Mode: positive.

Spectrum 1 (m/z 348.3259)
VS [>60%] at m/z 348.3265 [C23H42NO+ (precursor)].
S [25-60%] at m/z 112.0752 [C6H10NO+].
M [5-25%] at m/z 107.0851 [C8H11+] 109.1004 [C8H13+] 124.1125 [C8H14N+] 138.0915 [C8H12NO+] 320.3322.
W [<5%] at m/z 105.0697 [C8H9+] 113.0779 122.0955 [C8H12N+].
Result: The ion is C23H42NO+. This scan alone may not settle the call. It comes off at 16.2 min.

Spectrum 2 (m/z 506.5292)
VS [>60%] at m/z 268.2994 [C18H38N+].
S [25-60%] at m/z 268.2870.
M [5-25%] at m/z 156.1710 256.2572 256.2699 269.2944 269.3066 506.5280 [C34H68NO+ (precursor)].
W [<5%] at m/z 226.2563 422.4291.
Result: Tentatively N-[(Z)-octadec-9-enyl]hexadecanamide, CCCCCCCCC=CCCCCCCCCNC(=O)CCCCCCCCCCCCCCC or a related isomer (C34H67NO, [M+H]+). This scan alone may not settle the call. It comes off at 16.1 min.
Chance of each structure for C34H67NO [M+H]+: 0.58 N-[(Z)-octadec-9-enyl]hexadecanamide, CCCCCCCCC=CCCCCCCCCNC(=O)CCCCCCCCCCCCCCC; 0.42 not listed

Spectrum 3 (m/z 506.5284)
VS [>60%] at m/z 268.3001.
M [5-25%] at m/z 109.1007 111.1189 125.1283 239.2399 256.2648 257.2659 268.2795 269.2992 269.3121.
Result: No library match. Formula candidates: C34H68NO+, score 0.34. Small ions: 109.1007 C8H13+. It comes off at 16.1 min.

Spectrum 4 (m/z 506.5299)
VS [>60%] at m/z 268.3000 [C18H38N+].
M [5-25%] at m/z 256.2601 [C16H34NO+] 269.2995 506.5328.
W [<5%] at m/z 109.0972 111.1160 156.1732 226.2593 266.2840 269.3113.
Result: Tentatively N-[(Z)-octadec-9-enyl]hexadecanamide, CCCCCCCCC=CCCCCCCCCNC(=O)CCCCCCCCCCCCCCC or a related isomer (C34H67NO, [M+H]+). Likely class: Fatty Acyls. It comes off at 16.1 min.
Chance of each structure for C34H67NO [M+H]+: 0.52 N-[(Z)-octadec-9-enyl]hexadecanamide, CCCCCCCCC=CCCCCCCCCNC(=O)CCCCCCCCCCCCCCC; 0.48 not listed

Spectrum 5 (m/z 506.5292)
VS [>60%] at m/z 268.2998 [C18H38N+].
S [25-60%] at m/z 506.5249 [C34H68NO+ (precursor)].
M [5-25%] at m/z 116.1035 184.2045 [C12H26N+] 256.2523 256.2654 269.3020.
W [<5%] at m/z 111.1150 [C8H15+] 170.1893 [C11H24N+] 257.2675.
Result: Tentatively N-[(Z)-octadec-9-enyl]hexadecanamide, CCCCCCCCC=CCCCCCCCCNC(=O)CCCCCCCCCCCCCCC or a related isomer (C34H67NO, [M+H]+). Likely class: Fatty Acyls. It comes off at 16.1 min.
Chance of each structure for C34H67NO [M+H]+: 0.51 N-[(Z)-octadec-9-enyl]hexadecanamide, CCCCCCCCC=CCCCCCCCCNC(=O)CCCCCCCCCCCCCCC; 0.49 not listed

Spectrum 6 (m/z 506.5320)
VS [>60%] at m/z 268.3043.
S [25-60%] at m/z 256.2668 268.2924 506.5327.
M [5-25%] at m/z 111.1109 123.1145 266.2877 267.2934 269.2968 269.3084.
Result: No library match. Formula: undetermined. It comes off at 16.5 min.

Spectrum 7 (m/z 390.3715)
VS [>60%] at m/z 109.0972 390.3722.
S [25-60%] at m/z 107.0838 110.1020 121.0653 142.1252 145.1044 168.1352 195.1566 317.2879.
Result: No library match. Formula: undetermined. It comes off at 16.7 min.

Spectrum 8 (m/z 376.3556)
VS [>60%] at m/z 112.0749 [C6H10NO+].
S [25-60%] at m/z 376.3574 [C25H46NO+ (precursor)].
M [5-25%] at m/z 140.1081 154.1225 [C9H16NO+] 182.1532 [C11H20NO+] 196.1712.
W [<5%] at m/z 113.0740 168.1402.
Result: Likely the lipid FA 21:2 amide of pyrrolidine (C25H45NO, [M+H]+). It comes off at 16.8 min.

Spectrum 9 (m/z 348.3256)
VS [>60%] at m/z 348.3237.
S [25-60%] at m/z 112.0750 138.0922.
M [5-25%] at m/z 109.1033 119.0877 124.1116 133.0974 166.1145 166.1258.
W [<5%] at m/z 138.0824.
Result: Ion formula probably C23H42NO+. It comes off at 16.4 min.

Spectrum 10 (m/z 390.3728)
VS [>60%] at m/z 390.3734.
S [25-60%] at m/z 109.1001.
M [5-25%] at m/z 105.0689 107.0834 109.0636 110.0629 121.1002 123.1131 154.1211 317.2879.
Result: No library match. Formula candidates: C26H48NO+, score 0.50. Top candidate: [M+H]+ of C26H47NO. Assuming C26H48NO+: main product ions: 154.1211 C9H16NO+, 121.1002 C9H13+, 109.1001 C8H13+, 109.0636 C7H9O+, 105.0689 C8H9+. It comes off at 16.6 min.

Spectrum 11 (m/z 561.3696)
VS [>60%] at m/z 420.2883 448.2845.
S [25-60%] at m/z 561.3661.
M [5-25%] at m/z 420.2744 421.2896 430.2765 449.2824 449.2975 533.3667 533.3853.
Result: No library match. Formula candidates: C32H53N2O4S+, score 0.10. It comes off at 16.4 min.

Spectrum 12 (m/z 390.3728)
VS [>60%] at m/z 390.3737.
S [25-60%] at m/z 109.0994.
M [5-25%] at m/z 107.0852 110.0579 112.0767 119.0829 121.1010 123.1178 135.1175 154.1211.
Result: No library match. Formula candidates: C26H48NO+, score 0.66. Top candidate: [M+H]+ of C26H47NO. Assuming C26H48NO+: fragment formulas: 154.1211 C9H16NO+, 121.1010 C9H13+, 109.0994 C8H13+, 107.0852 C8H11+. It comes off at 16.5 min.

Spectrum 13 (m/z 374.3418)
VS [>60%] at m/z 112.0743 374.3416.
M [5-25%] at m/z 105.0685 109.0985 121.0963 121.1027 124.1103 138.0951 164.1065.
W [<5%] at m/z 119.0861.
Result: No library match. Formula candidates: C25H44NO+, score 0.63. Top candidate: [M+H]+ of C25H43NO. Assuming C25H44NO+: fragment formulas: 164.1065 C10H14NO+, 124.1103 C8H14N+, 119.0861 C9H11+, 112.0743 C6H10NO+, 105.0685 C8H9+. It comes off at 16.5 min.

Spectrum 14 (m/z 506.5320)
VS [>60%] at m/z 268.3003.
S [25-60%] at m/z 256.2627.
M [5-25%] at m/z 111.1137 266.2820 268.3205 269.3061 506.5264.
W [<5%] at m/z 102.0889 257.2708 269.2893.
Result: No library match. Formula candidates: C34H68NO+, score 0.43. It comes off at 16.5 min.

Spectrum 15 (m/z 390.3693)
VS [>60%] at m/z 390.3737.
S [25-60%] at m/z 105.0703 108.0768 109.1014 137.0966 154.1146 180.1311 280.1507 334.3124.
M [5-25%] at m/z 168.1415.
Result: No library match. Formula: undetermined. Small ions: 137.0966 C9H13O+, 109.1014 C8H13+, 105.0703 C8H9+. It comes off at 16.7 min.

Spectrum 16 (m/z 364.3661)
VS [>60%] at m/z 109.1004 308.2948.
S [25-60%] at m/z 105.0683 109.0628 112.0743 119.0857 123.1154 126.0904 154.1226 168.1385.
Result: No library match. Formula: undetermined. Small ions: 154.1226 C9H16NO+, 119.0857 C9H11+, 109.1004 C8H13+. It comes off at 16.6 min.

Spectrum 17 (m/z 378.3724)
VS [>60%] at m/z 284.2917 [C18H38NO+ loss of C7H10] 340.3587.
S [25-60%] at m/z 109.0993 [C8H13+] 121.1002 [C9H13+] 378.3669 [C25H48NO+ (precursor)].
M [5-25%] at m/z 109.1034 111.1176 284.3041 341.3634 378.3781.
Result: Ion formula probably C25H48NO+. It comes off at 16.2 min.

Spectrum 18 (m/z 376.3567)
VS [>60%] at m/z 112.0753 [C6H10NO+].
S [25-60%] at m/z 376.3589 [C25H46NO+ (precursor)].
M [5-25%] at m/z 154.1248 168.1372 [C10H18NO+].
W [<5%] at m/z 113.0780 140.1104 148.0756 182.1527 [C11H20NO+] 196.1707 210.1836 [C13H24NO+].
Result: Likely the lipid FA 21:2 amide of pyrrolidine (C25H45NO, [M+H]+). It comes off at 16.7 min.

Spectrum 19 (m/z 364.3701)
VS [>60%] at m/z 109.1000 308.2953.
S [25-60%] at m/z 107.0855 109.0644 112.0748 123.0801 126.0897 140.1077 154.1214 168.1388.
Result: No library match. Formula: undetermined. Small ions: 107.0855 C8H11+. It comes off at 16.6 min.

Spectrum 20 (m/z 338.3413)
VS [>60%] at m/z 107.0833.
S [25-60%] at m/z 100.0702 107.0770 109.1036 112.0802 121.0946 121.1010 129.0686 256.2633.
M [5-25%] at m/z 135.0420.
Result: Ion formula probably C22H44NO+. Some main peaks are unassigned, so the spectrum may be mixed. It comes off at 16.0 min.

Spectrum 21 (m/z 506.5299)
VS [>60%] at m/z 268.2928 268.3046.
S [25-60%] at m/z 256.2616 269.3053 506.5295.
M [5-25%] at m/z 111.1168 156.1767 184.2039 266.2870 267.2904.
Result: The ion is C34H68NO+. This scan alone may not settle the call. Some main peaks are unassigned, so the spectrum may be mixed. It comes off at 16.0 min.

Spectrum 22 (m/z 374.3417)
VS [>60%] at m/z 374.3410 [C25H44NO+ (precursor)].
S [25-60%] at m/z 112.0745 [C6H10NO+].
M [5-25%] at m/z 107.0837 [C8H11+] 109.0997 [C8H13+] 122.0965 [C8H12N+] 124.1106 [C8H14N+] 138.0897 [C8H12NO+] 164.1072 [C10H14NO+].
W [<5%] at m/z 121.0995 [C9H13+] 166.1224 [C10H16NO+].
Result: Ion formula probably C25H44NO+. It comes off at 16.4 min.

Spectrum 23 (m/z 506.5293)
VS [>60%] at m/z 268.2994 [C18H38N+].
S [25-60%] at m/z 256.2635 [C16H34NO+].
M [5-25%] at m/z 269.3037 506.5233 [C34H68NO+ (precursor)].
W [<5%] at m/z 102.0870 109.0993 [C8H13+] 156.1809 239.2432 267.2915 270.3127 [C18H40N+].
Result: Tentatively N-[(Z)-octadec-9-enyl]hexadecanamide, CCCCCCCCC=CCCCCCCCCNC(=O)CCCCCCCCCCCCCCC or a related isomer (C34H67NO, [M+H]+). Likely class: Fatty Acyls. It comes off at 16.1 min.
Chance of each structure for C34H67NO [M+H]+: 0.51 N-[(Z)-octadec-9-enyl]hexadecanamide, CCCCCCCCC=CCCCCCCCCNC(=O)CCCCCCCCCCCCCCC; 0.49 not listed

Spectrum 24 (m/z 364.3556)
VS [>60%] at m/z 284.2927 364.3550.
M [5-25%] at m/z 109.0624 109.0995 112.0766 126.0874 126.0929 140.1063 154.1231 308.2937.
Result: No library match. Formula: undetermined. Mass differences fit C4H8 to 308.2937. Small ions: 154.1231 C9H16NO+. It comes off at 16.8 min.

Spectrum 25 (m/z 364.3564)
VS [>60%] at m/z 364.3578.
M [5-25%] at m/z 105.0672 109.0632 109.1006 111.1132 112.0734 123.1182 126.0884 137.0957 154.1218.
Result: Ion formula probably C24H46NO+. It comes off at 16.7 min.

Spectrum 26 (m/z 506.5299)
VS [>60%] at m/z 268.3001 [C18H38N+].
S [25-60%] at m/z 256.2642 [C16H34NO+].
M [5-25%] at m/z 269.3012 506.5266 [C34H68NO+ (precursor)].
W [<5%] at m/z 109.1023 128.1426 239.2410 257.2602 312.3300.
Result: Tentatively N-[(Z)-octadec-9-enyl]hexadecanamide, CCCCCCCCC=CCCCCCCCCNC(=O)CCCCCCCCCCCCCCC or a related isomer (C34H67NO, [M+H]+). Likely class: Fatty Acyls. It comes off at 16.1 min.
Chance of each structure for C34H67NO [M+H]+: 0.51 N-[(Z)-octadec-9-enyl]hexadecanamide, CCCCCCCCC=CCCCCCCCCNC(=O)CCCCCCCCCCCCCCC; 0.49 not listed

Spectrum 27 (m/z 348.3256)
VS [>60%] at m/z 112.0751 [C6H10NO+] 348.3252 [C23H42NO+ (precursor)].
M [5-25%] at m/z 107.0827 110.0949 [C7H12N+] 121.1013 [C9H13+] 122.0997 123.0753 124.1079 138.0879 164.1050 [C10H14NO+].
Result: Ion formula probably C23H42NO+. It comes off at 16.4 min.

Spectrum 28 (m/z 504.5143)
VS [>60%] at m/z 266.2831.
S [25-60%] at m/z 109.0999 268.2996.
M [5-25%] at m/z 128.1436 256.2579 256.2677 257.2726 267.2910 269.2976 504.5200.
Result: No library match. Formula candidates: C34H66NO+, score 0.68. Assuming C34H66NO+: peaks explained: 268.2996 C18H38N+, 266.2831 C18H36N+, 128.1436 C8H18N+, 109.0999 C8H13+. It comes off at 16.7 min.

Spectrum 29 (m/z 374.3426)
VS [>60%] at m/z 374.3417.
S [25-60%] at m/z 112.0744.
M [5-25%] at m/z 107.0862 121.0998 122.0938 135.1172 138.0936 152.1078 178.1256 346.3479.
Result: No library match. Formula: undetermined. Mass differences fit CO to 346.3479. Small ions: 135.1172 C10H15+, 107.0862 C8H11+. It comes off at 16.5 min.

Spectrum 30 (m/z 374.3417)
VS [>60%] at m/z 112.0744 [C6H10NO+].
S [25-60%] at m/z 374.3435 [C25H44NO+ (precursor)].
M [5-25%] at m/z 109.0999 [C8H13+] 121.0991 [C9H13+] 123.1169 [C9H15+] 124.1138 138.0890 140.1059 [C8H14NO+] 154.1200.
W [<5%] at m/z 111.1149 [C8H15+].
Result: Ion formula probably C25H44NO+. It comes off at 16.2 min.

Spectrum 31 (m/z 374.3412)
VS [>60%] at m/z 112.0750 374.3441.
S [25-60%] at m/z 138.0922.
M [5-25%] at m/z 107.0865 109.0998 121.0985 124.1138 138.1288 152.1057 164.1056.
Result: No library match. Formula: undetermined. It comes off at 16.4 min.

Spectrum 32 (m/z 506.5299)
VS [>60%] at m/z 268.3000 [C18H38N+].
S [25-60%] at m/z 256.2633 [C16H34NO+].
M [5-25%] at m/z 184.2046 [C12H26N+] 212.2329 257.2681 269.3002.
W [<5%] at m/z 102.0935 109.0945 156.1732 [C10H22N+] 239.2354 [C16H31O+].
Result: Tentatively N-[(Z)-octadec-9-enyl]hexadecanamide, CCCCCCCCC=CCCCCCCCCNC(=O)CCCCCCCCCCCCCCC or a related isomer (C34H67NO, [M+H]+). Likely class: Fatty Acyls. It comes off at 16.0 min.
Chance of each structure for C34H67NO [M+H]+: 0.50 N-[(Z)-octadec-9-enyl]hexadecanamide, CCCCCCCCC=CCCCCCCCCNC(=O)CCCCCCCCCCCCCCC; 0.50 not listed

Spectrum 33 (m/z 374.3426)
VS [>60%] at m/z 374.3404 [C25H44NO+ (precursor)].
S [25-60%] at m/z 112.0756 [C6H10NO+].
M [5-25%] at m/z 107.0850 [C8H11+] 121.1014 [C9H13+] 123.1171 [C9H15+] 124.1132 138.0884 164.1074 [C10H14NO+] 166.1221 [C10H16NO+] 178.1233.
Result: Ion formula probably C25H44NO+. It comes off at 16.5 min.

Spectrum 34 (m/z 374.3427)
VS [>60%] at m/z 112.0751 [C6H10NO+] 374.3424 [C25H44NO+ (precursor)].
M [5-25%] at m/z 107.0842 [C8H11+] 109.0993 [C8H13+] 124.1128 138.0905 [C8H12NO+] 150.1279 [C10H16N+] 152.1063 [C9H14NO+] 164.1057 [C10H14NO+] 166.1233.
Result: Ion formula probably C25H44NO+. It comes off at 16.5 min.

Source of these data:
Mass spectrometer: Xevo G2 Q-Tof
Run details: method: positive ion mode, Xevo G2 Q-TOF, C18 LC-MS/MS; material: plant; extract: methanol extract
Data set: LC-MS/MS data from 337 Medicinal Plants listed in Korean Pharmacopeia
